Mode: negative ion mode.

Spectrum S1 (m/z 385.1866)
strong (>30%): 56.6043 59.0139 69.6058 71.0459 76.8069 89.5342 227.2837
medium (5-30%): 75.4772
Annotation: Best ion formula, uncertain: C19H29O8-. Some main peaks are unassigned, so the spectrum may be mixed. The spectrum may be mixed. Elutes at 560 s. CE 30.

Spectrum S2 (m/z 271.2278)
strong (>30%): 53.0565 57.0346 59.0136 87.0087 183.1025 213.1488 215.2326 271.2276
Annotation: Best ion formula, uncertain: C16H31O3-. The spectrum may be mixed. Elutes at 560 s. CE 30.
Annotated peaks: 271.2276 C16H31O3- precursor; 213.1488 C12H21O3- (C4H10 lost); 87.0087 C3H3O3-; 59.0136 C2H3O2-; 57.0346 C3H5O-

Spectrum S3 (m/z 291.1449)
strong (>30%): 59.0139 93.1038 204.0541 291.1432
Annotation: Ion formula C13H23O7-; adduct and structure open. Another ion of the same compound would help confirm this. Elutes at 560 s. CE 30.

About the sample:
MS platform: Thermo Orbitrap ID-X Tribrid
Run type: pooled QC
Method: negative mode lipidomics, C18
This injection: material: Worms; chromatography: Reversed phase; Thermo Accucore Vanquish C18+ UHPLC (100 x 2.1mm, 1.5um)
Dataset: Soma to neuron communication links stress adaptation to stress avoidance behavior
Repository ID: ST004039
